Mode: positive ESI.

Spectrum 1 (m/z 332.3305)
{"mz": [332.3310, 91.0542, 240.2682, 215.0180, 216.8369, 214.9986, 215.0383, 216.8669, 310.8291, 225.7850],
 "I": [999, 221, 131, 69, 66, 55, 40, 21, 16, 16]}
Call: Tentatively Benzyl-dimethyl-tetradecylammonium, CCCCCCCCCCCCCC[N+](C)(C)Cc1ccccc1 or a related isomer (C23H42N, [M]+). Likely class: Benzene and substituted derivatives.
Peak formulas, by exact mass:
  m/z 332.3310 precursor
  m/z 240.2682 C16H34N+ (C7H8 lost)
  m/z 91.0542 C7H7+
Possible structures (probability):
  Benzyl-dimethyl-tetradecylammonium, CCCCCCCCCCCCCC[N+](C)(C)Cc1ccccc1 as [M]+, p=0.55
  N-benzylhexadecan-1-amine, CCCCCCCCCCCCCCCCNCc1ccccc1 as [M+H]+, p=0.03
  not listed, p=0.42

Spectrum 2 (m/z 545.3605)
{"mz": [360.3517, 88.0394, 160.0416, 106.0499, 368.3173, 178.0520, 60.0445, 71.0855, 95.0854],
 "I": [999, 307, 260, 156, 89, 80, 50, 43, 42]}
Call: Low-mass fragments fit 106.0499 C3H8NO3+, 88.0394 C3H6NO2+. Formula: undetermined. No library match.

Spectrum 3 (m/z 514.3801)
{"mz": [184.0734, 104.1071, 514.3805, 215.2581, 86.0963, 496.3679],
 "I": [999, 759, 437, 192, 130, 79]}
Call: Low-mass fragments fit 104.1071 C5H14NO+, 86.0963 C5H12N+. Formula: undetermined. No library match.

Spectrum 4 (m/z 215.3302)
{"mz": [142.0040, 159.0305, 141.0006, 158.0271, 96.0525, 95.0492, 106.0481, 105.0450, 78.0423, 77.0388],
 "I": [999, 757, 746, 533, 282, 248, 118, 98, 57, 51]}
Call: Formula: undetermined. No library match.

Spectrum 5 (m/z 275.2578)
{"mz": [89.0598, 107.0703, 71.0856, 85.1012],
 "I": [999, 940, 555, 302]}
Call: [M+H]+ of C16H34O3; probably 2-(2-dodecoxyethoxy)ethanol, CCCCCCCCCCCCOCCOCCO or a near isomer. Likely class: Organooxygen compounds.
Peak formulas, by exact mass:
  m/z 107.0703 C4H11O3+ (C12H24 lost)
  m/z 85.1012 C6H13+ (C10H22O3 lost)
  m/z 71.0856 C5H11+
Possible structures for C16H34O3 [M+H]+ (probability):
  2-(2-dodecoxyethoxy)ethanol, CCCCCCCCCCCCOCCOCCO, p=0.74
  not listed, p=0.26

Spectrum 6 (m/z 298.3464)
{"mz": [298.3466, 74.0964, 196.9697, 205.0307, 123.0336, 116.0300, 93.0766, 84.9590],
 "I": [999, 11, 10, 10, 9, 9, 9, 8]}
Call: Composition C20H44N+; not identified further.

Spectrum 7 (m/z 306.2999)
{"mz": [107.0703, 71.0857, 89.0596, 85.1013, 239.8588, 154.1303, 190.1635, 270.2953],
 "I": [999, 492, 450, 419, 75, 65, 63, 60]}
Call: Tentatively 2-(2-tridecoxyethoxy)ethanol, CCCCCCCCCCCCCOCCOCCO or a related isomer (C17H36O3, [M+NH4]+).
Peak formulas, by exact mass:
  m/z 107.0703 C4H11O3+ (C13H29N lost)
  m/z 85.1013 C6H13+
  m/z 71.0857 C5H11+
Possible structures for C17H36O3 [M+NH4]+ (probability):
  2-(2-tridecoxyethoxy)ethanol, CCCCCCCCCCCCCOCCOCCO, p=0.62
  not listed, p=0.38

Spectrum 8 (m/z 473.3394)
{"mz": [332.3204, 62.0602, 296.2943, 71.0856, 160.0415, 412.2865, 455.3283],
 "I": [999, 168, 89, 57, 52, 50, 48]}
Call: Losses from the precursor: C2H8NO4P to 332.3204. Low-mass fragments fit 71.0856 C5H11+, 62.0602 C2H8NO+. Formula: undetermined. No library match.

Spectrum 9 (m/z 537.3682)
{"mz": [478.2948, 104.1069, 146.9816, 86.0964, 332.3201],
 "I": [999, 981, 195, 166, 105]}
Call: Losses from the precursor: C3H9N to 478.2948. Candidate ion formulas, none certain: C33H49N2O4+ (score 0.67, explains 78%). Under C33H49N2O4+: peaks explained: 478.2948 C30H40NO4+, 104.1069 C5H14NO+, 86.0964 C5H12N+. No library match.

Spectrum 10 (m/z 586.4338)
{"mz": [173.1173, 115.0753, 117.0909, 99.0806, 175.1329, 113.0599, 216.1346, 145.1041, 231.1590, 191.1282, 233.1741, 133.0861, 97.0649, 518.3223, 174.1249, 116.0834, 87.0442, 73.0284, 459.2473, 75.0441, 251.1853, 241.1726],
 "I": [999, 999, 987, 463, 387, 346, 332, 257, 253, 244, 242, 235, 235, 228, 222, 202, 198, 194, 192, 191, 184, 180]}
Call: Low-mass fragments fit 173.1173 C9H17O3+, 133.0861 C6H13O3+, 117.0909 C6H13O2+, 115.0753 C6H11O2+, 113.0599 C6H9O2+, 99.0806 C6H11O+, 97.0649 C6H9O+, 87.0442 C4H7O2+, 75.0441 C3H7O2+, 73.0284 C3H5O2+. Formula: undetermined. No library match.

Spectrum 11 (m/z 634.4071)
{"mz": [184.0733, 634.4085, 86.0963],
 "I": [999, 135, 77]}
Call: Likely the lipid PS 26:0 (C32H62NO10P, [M+H-H2O]+).
Peak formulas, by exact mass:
  m/z 634.4085 precursor
  m/z 184.0733 C5H15NO4P+
  m/z 86.0963 C5H12N+

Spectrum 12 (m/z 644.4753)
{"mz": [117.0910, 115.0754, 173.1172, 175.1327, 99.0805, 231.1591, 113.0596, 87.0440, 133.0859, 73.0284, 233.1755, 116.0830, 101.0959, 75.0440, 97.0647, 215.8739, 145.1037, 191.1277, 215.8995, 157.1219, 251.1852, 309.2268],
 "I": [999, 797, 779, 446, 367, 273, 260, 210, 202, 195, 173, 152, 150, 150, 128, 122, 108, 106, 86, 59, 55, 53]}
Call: Low-mass fragments fit 173.1172 C9H17O3+, 157.1219 C9H17O2+, 133.0859 C6H13O3+, 117.0910 C6H13O2+, 115.0754 C6H11O2+, 113.0596 C6H9O2+, 101.0959 C6H13O+, 99.0805 C6H11O+, 97.0647 C6H9O+, 87.0440 C4H7O2+, 75.0440 C3H7O2+, 73.0284 C3H5O2+. Formula: undetermined. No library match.

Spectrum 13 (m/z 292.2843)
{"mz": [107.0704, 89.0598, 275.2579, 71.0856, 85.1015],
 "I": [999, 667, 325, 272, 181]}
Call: Tentatively 2-(2-dodecoxyethoxy)ethanol, CCCCCCCCCCCCOCCOCCO or a related isomer (C16H34O3, [M+NH4]+). Likely class: Organooxygen compounds.
Peak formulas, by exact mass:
  m/z 275.2579 C16H35O3+ (NH3 lost)
  m/z 107.0704 C4H11O3+ (C12H27N lost)
  m/z 85.1015 C6H13+
  m/z 71.0856 C5H11+
Possible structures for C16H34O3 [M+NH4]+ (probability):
  2-(2-dodecoxyethoxy)ethanol, CCCCCCCCCCCCOCCOCCO, p=0.54
  2-[2-(10-methylundecoxy)ethoxy]ethanol, CC(C)CCCCCCCCCOCCOCCO, p=0.04
  2-[2-(9-methylundecoxy)ethoxy]ethanol, CCC(C)CCCCCCCCOCCOCCO, p=0.03
  not listed, p=0.39

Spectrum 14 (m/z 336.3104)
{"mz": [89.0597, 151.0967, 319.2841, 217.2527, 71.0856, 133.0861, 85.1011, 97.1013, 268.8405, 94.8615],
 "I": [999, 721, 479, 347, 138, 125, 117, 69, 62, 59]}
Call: [M+NH4]+ of C18H38O4; probably Triethylene Glycol Monododecyl Ether, CCCCCCCCCCCCOCCOCCOCCO or a near isomer. Likely class: Organooxygen compounds.
Peak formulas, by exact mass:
  m/z 319.2841 C18H39O4+ (NH3 lost)
  m/z 151.0967 C6H15O4+ (C12H27N lost)
  m/z 97.1013 C7H13+
  m/z 85.1011 C6H13+
  m/z 71.0856 C5H11+
Possible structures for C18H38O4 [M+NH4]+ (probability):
  Triethylene Glycol Monododecyl Ether, CCCCCCCCCCCCOCCOCCOCCO, p=0.70
  2-[2-[2-(10-methylundecoxy)ethoxy]ethoxy]ethanol, CC(C)CCCCCCCCCOCCOCCOCCO, p=0.06
  2-[2-[2-(3-methylundecoxy)ethoxy]ethoxy]ethanol, CCCCCCCCC(C)CCOCCOCCOCCO, p=0.05
  2-[2-[2-(9-methylundecoxy)ethoxy]ethoxy]ethanol, CCC(C)CCCCCCCCOCCOCCOCCO, p=0.04
  2-[2-[2-(5-methylundecoxy)ethoxy]ethoxy]ethanol, CCCCCCC(C)CCCCOCCOCCOCCO, p=0.03
  not listed, p=0.12

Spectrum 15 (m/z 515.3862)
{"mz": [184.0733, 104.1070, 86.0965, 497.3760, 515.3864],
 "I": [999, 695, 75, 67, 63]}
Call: Low-mass fragments fit 104.1070 C5H14NO+, 86.0965 C5H12N+. Formula: undetermined. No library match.
